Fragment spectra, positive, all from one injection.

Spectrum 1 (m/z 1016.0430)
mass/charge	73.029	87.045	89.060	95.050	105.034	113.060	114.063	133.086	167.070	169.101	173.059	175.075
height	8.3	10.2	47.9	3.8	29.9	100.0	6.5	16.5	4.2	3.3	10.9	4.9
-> Small ions: 89.060 C4H9O2+, 87.045 C4H7O2+, 73.029 C3H5O2+. Observed at 1281 s.

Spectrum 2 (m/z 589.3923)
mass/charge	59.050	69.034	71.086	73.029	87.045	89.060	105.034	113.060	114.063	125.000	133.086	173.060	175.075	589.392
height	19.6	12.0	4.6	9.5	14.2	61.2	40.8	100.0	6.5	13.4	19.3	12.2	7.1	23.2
label	C3H7O+	C4H5O+	C5H11+	C3H5O2+	C4H7O2+	C4H9O2+	C7H5O+	C6H9O2+	-	-	-	-	-	C29H58NaO10+ precursor
-> Tentatively CCCCCCCCCCCC(=O)OCCOCCOCCOCCOCCOCCOCCOCCOC or a related isomer (C29H58O10, [M+Na]+). This ion alone may not settle the call. Observed at 1282 s.

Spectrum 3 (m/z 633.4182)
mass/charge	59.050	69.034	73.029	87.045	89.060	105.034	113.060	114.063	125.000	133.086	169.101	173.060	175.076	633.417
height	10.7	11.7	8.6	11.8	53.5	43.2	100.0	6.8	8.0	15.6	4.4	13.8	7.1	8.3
label	C3H7O+	C4H5O+	C3H5O2+	C4H7O2+	C4H9O2+	C7H5O+	C6H9O2+	-	-	-	-	-	-	C31H62NaO11+ precursor
-> Tentatively CCCCCCCCCCCC(=O)OCCOCCOCCOCCOCCOCCOCCOCCOCCOC or a related isomer (C31H62O11, [M+Na]+). This ion alone may not settle the call. Observed at 1282 s.

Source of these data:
Source: Theonella swinhoei
Mass spectrometer: Q Exactive
Sample: strain: yellow chemotype
Data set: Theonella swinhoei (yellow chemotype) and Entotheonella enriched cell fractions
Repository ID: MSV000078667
